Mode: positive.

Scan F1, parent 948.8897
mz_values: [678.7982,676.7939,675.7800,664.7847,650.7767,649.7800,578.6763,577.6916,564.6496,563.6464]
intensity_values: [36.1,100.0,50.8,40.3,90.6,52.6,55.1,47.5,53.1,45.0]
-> Best ion formula, uncertain: C60H118NO6+. RT 73.6 min.

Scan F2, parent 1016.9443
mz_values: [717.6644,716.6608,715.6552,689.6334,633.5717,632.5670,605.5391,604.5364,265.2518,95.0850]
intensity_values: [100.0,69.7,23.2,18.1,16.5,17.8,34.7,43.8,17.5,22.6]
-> Best ion formula, uncertain: C65H124NO6+. The selected precursor is its M+2 isotope peak. RT 73.8 min.

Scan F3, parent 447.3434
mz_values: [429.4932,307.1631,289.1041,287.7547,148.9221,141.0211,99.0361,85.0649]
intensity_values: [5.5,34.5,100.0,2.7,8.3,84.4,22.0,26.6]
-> Best ion formula, uncertain: C28H47O4+. A better scan would help confirm this. Much of the strong signal is not assigned to this ion. RT 73.9 min.

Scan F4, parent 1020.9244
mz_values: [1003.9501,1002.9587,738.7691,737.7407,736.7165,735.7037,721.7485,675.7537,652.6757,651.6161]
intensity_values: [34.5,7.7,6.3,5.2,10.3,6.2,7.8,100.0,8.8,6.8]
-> Best ion formula, uncertain: C67H122NO5+. A better scan would help confirm this. RT 74.0 min.

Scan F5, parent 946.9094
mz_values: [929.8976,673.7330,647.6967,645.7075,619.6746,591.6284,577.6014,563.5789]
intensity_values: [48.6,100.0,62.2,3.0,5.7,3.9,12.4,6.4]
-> Best ion formula, uncertain: C61H120NO5+. A better scan would help confirm this. RT 74.1 min.

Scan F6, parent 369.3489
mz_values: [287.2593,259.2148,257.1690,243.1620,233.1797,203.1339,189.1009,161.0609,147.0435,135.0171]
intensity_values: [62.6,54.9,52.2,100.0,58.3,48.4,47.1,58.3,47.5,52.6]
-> The ion is C27H45+. A better scan would help confirm this. Much of the strong signal is not assigned to this ion. RT 74.4 min.

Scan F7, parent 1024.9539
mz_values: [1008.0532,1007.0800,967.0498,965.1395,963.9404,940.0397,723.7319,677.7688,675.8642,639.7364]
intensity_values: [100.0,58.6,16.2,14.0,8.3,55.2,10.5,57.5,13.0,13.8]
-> Best ion formula, uncertain: C67H126NO5+. A better scan would help confirm this. RT 74.6 min.

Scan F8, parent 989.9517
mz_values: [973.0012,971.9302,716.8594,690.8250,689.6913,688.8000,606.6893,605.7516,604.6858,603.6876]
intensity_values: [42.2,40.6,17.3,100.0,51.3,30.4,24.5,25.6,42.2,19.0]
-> Best ion formula, uncertain: C63H125N2O5+. Another ion of the same compound would help confirm this. RT 74.9 min.

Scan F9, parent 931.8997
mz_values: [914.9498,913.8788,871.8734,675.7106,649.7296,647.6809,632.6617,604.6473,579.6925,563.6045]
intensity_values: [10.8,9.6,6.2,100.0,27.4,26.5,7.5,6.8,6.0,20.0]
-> Best ion formula, uncertain: C61H119O5+. A better scan would help confirm this. Much of the strong signal is not assigned to this ion. RT 74.9 min.

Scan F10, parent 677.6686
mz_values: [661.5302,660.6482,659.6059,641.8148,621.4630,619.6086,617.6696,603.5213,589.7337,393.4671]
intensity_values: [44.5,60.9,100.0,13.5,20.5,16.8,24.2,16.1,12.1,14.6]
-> Reads as inorganic or metal-containing ion. RT 75.0 min.

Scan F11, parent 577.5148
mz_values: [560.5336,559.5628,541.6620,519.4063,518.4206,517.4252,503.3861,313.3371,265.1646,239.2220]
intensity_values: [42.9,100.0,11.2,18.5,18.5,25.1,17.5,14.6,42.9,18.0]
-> The ion is C37H69O4+. A better scan would help confirm this. RT 75.0 min.

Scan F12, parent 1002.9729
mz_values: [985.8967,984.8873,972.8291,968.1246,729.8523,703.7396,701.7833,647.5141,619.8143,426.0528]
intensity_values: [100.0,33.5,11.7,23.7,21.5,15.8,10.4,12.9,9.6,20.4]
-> Best ion formula, uncertain: C65H128NO5+. A better scan would help confirm this. RT 75.2 min.

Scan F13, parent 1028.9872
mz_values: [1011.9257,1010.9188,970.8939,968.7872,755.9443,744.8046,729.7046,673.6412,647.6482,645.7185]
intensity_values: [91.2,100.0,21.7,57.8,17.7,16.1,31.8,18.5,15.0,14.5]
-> Best ion formula, uncertain: C67H130NO5+. A better scan would help confirm this. RT 75.2 min.

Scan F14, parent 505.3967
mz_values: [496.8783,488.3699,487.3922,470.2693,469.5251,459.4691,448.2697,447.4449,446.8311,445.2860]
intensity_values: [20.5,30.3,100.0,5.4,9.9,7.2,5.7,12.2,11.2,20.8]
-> Best ion formula, uncertain: C30H53N2O4+. RT 75.3 min.

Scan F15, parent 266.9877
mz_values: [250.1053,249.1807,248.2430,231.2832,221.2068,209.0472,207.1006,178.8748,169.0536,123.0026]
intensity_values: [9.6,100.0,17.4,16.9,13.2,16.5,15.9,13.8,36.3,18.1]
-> Reads as inorganic or metal-containing ion. A better scan would help confirm this. RT 76.1 min.

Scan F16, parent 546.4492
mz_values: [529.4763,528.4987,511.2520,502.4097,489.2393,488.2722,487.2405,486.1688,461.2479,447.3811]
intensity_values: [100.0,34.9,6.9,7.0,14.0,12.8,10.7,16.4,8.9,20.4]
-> Best ion formula, uncertain: C34H60NO4+. A better scan would help confirm this. Much of the strong signal is not assigned to this ion. RT 76.5 min.

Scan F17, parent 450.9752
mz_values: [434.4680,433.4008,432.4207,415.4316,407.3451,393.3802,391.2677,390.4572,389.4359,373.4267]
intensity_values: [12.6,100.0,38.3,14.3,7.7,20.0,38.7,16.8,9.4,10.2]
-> Reads as inorganic or metal-containing ion. A better scan would help confirm this. RT 76.5 min.

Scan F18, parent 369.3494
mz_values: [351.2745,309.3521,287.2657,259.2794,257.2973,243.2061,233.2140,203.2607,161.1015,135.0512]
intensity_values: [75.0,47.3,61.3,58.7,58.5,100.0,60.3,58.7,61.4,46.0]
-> The ion is C27H45+. A better scan would help confirm this. Much of the strong signal is not assigned to this ion. RT 76.9 min.

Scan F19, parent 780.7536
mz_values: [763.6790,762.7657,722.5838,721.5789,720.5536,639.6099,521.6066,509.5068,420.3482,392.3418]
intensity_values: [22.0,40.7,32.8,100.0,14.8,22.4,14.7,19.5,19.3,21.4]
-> Best ion formula, uncertain: C53H98NO2+. A better scan would help confirm this. Much of the strong signal is not assigned to this ion. RT 76.9 min.

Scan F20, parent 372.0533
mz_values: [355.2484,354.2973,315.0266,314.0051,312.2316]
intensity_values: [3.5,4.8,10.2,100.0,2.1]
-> Reads as inorganic or metal-containing ion. A better scan would help confirm this. RT 77.0 min.

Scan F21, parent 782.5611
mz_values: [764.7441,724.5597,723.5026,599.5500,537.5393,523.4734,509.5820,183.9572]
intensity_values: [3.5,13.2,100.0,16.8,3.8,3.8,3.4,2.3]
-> The ion is C42H82NNaO8P+. A better scan would help confirm this. Much of the strong signal is not assigned to this ion. RT 77.2 min.

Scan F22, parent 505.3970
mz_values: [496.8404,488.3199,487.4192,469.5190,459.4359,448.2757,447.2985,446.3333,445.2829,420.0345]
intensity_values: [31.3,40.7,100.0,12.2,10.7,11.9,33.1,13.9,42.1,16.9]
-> Best ion formula, uncertain: C30H53N2O4+. A better scan would help confirm this. RT 77.3 min.

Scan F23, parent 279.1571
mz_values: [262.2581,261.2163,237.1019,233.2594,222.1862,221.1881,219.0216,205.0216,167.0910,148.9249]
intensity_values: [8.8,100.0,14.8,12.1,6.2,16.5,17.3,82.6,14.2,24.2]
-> The ion is C16H23O4+. A better scan would help confirm this. Much of the strong signal is not assigned to this ion. RT 77.5 min.

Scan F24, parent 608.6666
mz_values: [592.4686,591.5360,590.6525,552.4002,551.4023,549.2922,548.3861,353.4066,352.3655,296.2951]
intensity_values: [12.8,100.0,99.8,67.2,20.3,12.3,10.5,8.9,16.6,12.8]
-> The ion is C41H86NO+. A better scan would help confirm this. RT 77.8 min.

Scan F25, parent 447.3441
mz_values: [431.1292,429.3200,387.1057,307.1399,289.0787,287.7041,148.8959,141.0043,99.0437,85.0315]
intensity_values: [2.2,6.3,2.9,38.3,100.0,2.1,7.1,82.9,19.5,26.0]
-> Best ion formula, uncertain: C28H47O4+. A better scan would help confirm this. Much of the strong signal is not assigned to this ion. RT 78.0 min.

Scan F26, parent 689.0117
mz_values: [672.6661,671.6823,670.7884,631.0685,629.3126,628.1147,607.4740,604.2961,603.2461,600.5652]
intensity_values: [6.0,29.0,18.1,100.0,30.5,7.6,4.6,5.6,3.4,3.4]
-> Reads as inorganic or metal-containing ion. A better scan would help confirm this. RT 78.1 min.

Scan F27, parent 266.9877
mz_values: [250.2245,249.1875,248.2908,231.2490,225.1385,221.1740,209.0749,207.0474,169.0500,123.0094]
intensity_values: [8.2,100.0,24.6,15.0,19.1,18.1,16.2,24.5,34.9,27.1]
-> Reads as inorganic or metal-containing ion. A better scan would help confirm this. RT 78.1 min.

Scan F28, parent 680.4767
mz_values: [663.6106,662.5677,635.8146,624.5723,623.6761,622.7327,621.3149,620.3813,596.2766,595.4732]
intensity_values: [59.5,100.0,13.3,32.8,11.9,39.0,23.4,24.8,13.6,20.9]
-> Best ion formula, uncertain: C42H67NO4P+. Another ion of the same compound would help confirm this. Much of the strong signal is not assigned to this ion. RT 78.2 min.

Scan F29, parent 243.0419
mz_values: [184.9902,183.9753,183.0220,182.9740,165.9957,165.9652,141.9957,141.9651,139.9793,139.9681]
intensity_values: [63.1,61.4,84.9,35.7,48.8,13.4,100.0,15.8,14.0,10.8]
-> Mass differences fit C2H4O2 to 183.0220. Candidate ion formulas, none certain: C9H11N2O4S+ (66% of fragment height). Top candidate: [M+H]+ of C9H10N2O4S. If C9H11N2O4S+: peaks explained: 184.9902 C7H5O4S+, 183.0220 C7H7N2O2S+, 165.9957 C7H4NO2S+, 141.9957 C5H4NO2S+. RT 78.2 min.

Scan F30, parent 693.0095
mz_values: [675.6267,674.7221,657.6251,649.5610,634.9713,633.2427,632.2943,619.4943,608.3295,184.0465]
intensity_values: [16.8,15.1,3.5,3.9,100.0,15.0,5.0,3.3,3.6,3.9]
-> Reads as inorganic or metal-containing ion. A better scan would help confirm this. RT 78.2 min.

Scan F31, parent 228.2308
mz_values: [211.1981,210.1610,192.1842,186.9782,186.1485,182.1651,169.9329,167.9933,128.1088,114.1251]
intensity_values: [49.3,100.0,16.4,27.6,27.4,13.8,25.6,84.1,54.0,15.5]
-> Best ion formula, uncertain: C14H30NO+. Much of the strong signal is not assigned to this ion. RT 78.3 min.

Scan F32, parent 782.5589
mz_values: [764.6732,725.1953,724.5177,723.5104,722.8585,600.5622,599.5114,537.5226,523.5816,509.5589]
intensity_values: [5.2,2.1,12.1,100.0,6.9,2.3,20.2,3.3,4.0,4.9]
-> Best ion formula, uncertain: C42H82NNaO8P+. A better scan would help confirm this. RT 78.4 min.

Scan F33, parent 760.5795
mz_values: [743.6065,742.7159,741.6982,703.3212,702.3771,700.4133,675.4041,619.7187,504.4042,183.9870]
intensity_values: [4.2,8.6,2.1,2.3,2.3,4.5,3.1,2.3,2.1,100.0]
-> The ion is C42H83NO8P+. A better scan would help confirm this. RT 78.7 min.

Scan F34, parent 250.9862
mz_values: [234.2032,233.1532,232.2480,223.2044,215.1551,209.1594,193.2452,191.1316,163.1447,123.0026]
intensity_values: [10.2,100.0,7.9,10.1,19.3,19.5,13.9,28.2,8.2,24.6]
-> Reads as inorganic or metal-containing ion. A better scan would help confirm this. RT 78.9 min.

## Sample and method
Species: Homo sapiens
Mass spectrometer: LTQ Orbitrap Velos
Preparation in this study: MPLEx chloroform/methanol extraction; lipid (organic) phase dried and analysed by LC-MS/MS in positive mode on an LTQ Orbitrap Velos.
Sample metadata: material: Calu-3 2B4 cells; time: 0 hours; method: lipidomics, positive mode; treatment: MERS-CoV delta35 mutant infection
Title: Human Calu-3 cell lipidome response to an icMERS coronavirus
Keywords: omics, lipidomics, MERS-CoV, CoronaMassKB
